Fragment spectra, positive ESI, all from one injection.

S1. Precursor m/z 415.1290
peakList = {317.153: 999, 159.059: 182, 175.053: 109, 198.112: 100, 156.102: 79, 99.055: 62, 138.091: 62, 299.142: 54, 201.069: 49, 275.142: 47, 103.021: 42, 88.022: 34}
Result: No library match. Formula: undetermined. Precursor loses H3PO4 to 317.153. By mass alone: 156.102 C8H14NO2+, 138.091 C8H12NO+, 99.055 C4H7N2O+.

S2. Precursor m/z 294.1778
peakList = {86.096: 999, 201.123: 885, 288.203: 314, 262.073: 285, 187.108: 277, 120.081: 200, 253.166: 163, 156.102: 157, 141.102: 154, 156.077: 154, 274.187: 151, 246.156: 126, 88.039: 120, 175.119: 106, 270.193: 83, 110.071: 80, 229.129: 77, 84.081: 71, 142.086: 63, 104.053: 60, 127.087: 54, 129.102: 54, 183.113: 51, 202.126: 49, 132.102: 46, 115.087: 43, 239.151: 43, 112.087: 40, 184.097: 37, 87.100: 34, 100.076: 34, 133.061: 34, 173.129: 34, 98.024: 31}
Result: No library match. Formula: undetermined. By mass alone: 156.102 C8H14NO2+, 156.077 C6H10N3O2+, 142.086 C7H12NO2+, 141.102 C7H13N2O+, 129.102 C6H13N2O+, 127.087 C6H11N2O+, 110.071 C5H8N3+, 88.039 C3H6NO2+, 86.096 C5H12N+, 84.081 C5H10N+. Commonly read as 86.096 (leucine or isoleucine immonium), though other structures fit.

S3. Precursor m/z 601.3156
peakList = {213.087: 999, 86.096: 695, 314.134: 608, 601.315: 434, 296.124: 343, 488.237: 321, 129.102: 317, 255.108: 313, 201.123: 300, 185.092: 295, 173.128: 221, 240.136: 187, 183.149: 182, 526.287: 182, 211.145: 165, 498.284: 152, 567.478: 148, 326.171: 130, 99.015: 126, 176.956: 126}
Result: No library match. Formula: undetermined. By mass alone: 173.128 C8H17N2O2+, 129.102 C6H13N2O+, 86.096 C5H12N+. Commonly read as 86.096 (leucine or isoleucine immonium), though other structures fit.

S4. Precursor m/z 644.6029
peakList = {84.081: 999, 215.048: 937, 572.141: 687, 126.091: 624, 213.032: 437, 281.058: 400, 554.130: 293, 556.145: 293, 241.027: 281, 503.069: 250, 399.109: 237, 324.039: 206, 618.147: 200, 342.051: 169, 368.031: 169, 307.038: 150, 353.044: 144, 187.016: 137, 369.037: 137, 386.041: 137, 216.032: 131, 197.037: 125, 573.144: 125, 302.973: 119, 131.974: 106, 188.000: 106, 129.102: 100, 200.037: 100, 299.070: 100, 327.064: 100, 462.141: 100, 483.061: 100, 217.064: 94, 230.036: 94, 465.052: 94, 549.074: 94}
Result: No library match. Formula: undetermined. By mass alone: 129.102 C6H13N2O+, 126.091 C7H12NO+, 84.081 C5H10N+. Commonly read as 84.081 (lysine or pipecolate immonium), though other structures fit.

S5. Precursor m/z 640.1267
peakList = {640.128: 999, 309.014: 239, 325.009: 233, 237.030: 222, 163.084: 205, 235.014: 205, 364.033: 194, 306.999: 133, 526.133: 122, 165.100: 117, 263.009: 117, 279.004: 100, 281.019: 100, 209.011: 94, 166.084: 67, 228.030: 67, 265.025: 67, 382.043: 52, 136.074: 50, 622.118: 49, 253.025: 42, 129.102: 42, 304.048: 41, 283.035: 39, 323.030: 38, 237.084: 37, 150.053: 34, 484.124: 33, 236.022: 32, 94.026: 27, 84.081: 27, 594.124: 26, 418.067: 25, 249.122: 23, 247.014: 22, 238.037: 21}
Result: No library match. Formula: undetermined. By mass alone: 129.102 C6H13N2O+, 84.081 C5H10N+.

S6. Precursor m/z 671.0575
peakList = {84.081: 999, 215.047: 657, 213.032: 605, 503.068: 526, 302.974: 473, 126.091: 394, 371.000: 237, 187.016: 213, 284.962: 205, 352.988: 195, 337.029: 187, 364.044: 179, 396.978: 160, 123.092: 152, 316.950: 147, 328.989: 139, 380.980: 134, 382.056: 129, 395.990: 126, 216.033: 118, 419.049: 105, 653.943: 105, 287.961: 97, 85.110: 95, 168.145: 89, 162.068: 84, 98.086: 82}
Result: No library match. Formula: undetermined. By mass alone: 126.091 C7H12NO+, 123.092 C7H11N2+, 84.081 C5H10N+. Commonly read as 84.081 (lysine or pipecolate immonium), though other structures fit.

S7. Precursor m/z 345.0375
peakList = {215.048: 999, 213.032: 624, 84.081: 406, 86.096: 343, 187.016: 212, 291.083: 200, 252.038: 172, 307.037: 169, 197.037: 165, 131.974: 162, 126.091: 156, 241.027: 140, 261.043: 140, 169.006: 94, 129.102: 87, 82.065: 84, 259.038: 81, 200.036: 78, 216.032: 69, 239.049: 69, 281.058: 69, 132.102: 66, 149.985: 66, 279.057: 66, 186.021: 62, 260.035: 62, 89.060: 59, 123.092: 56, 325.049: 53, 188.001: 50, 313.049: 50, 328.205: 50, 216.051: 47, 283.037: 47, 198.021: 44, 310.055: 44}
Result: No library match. Formula: undetermined. By mass alone: 132.102 C6H14NO2+, 129.102 C6H13N2O+, 126.091 C7H12NO+, 123.092 C7H11N2+, 89.060 C4H9O2+, 86.096 C5H12N+, 84.081 C5H10N+, 82.065 C5H8N+. Commonly read as 86.096 (leucine or isoleucine immonium), 84.081 (lysine or pipecolate immonium), though other structures fit.

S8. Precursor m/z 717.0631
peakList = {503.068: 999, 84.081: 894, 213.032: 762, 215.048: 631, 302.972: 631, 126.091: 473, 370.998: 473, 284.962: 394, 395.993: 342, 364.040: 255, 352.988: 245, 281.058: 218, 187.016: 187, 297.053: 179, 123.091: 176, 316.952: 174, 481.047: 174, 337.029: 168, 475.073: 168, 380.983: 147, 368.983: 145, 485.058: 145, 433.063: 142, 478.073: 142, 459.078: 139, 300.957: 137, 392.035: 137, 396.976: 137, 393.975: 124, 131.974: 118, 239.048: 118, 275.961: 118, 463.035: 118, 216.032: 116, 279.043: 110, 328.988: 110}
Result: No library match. Formula: undetermined. By mass alone: 126.091 C7H12NO+, 123.091 C7H11N2+, 84.081 C5H10N+. Commonly read as 84.081 (lysine or pipecolate immonium), though other structures fit.

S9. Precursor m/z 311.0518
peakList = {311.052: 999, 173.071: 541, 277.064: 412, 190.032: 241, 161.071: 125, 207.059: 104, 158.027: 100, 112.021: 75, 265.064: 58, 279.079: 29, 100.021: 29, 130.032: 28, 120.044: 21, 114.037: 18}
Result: Tentatively O=C(O)C1CSC(C2CSC(c3ccccc3O)=N2)N1 (C13H14N2O3S2, [M+H]+). Estimated probability 0.52.
Annotated peaks: 100.021: C4H6NS+ | 112.021: C5H6NS+ | 130.032: C5H8NOS+ | 158.027: C6H8NO2S+ | 161.071: C9H9N2O+ | 173.071: C10H9N2O+ | 190.032: C10H8NOS+ | 207.059: C10H11N2OS+ | 265.064: C12H13N2O3S+ (loss of CH2S) | 277.064: C13H13N2O3S+ (loss of H2S) | 279.079: C13H15N2O3S+ (loss of S) | 311.052: C13H15N2O3S2+ (precursor)
Ranked candidates for C13H14N2O3S2 [M+H]+: O=C(O)C1CSC(C2CSC(c3ccccc3O)=N2)N1 0.52 | not listed 0.48

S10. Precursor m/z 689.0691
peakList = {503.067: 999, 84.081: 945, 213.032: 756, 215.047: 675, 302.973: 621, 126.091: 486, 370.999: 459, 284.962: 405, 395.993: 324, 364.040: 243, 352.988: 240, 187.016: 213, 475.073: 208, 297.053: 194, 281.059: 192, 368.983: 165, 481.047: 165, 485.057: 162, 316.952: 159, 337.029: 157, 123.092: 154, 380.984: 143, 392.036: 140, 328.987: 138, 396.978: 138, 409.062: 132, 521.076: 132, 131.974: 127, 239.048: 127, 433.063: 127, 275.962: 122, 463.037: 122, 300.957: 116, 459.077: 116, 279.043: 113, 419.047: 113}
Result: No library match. Formula: undetermined. By mass alone: 126.091 C7H12NO+, 123.092 C7H11N2+, 84.081 C5H10N+. Commonly read as 84.081 (lysine or pipecolate immonium), though other structures fit.

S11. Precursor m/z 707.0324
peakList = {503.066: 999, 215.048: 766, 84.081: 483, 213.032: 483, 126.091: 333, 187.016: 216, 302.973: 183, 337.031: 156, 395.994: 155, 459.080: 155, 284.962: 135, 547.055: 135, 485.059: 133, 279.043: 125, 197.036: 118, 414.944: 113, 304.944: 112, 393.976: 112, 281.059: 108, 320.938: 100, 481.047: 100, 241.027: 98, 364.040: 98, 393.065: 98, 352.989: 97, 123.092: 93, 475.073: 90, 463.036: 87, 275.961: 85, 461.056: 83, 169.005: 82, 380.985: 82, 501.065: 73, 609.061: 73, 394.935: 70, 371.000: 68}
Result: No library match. Formula: undetermined. By mass alone: 126.091 C7H12NO+, 123.092 C7H11N2+, 84.081 C5H10N+. Commonly read as 84.081 (lysine or pipecolate immonium), though other structures fit.

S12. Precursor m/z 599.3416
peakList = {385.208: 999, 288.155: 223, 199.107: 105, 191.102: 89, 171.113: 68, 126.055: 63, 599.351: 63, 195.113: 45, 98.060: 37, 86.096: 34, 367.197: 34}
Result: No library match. Formula: undetermined. By mass alone: 171.113 C8H15N2O2+, 126.055 C6H8NO2+.

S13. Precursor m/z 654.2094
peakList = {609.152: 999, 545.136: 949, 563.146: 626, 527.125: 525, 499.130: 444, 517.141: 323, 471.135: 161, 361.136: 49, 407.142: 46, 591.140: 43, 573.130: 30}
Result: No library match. Formula: undetermined. Precursor loses C2H7N to 609.152, C3H9NO2 to 563.146.

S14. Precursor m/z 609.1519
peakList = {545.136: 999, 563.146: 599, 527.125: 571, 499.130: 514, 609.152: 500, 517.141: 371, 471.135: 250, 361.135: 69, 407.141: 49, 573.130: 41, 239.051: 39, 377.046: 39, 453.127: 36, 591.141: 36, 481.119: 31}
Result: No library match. Formula candidates: C21H29N4O17+ (score 0.23, explains 100%). Precursor loses CH2O2 to 563.146, CH2O2 + H2O to 545.136.

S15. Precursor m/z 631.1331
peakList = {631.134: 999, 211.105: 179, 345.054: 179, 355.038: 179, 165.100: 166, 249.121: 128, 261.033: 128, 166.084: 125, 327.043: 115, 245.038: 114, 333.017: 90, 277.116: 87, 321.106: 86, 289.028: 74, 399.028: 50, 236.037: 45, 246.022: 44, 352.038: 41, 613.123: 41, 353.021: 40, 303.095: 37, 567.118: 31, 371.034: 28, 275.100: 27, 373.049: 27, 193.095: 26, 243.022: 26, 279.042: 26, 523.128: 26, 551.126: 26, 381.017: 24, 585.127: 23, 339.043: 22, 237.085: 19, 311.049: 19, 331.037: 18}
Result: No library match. Formula: undetermined. Precursor loses H2O to 613.123, CH2O2 to 585.127, CH2O2 + H2O to 567.118.
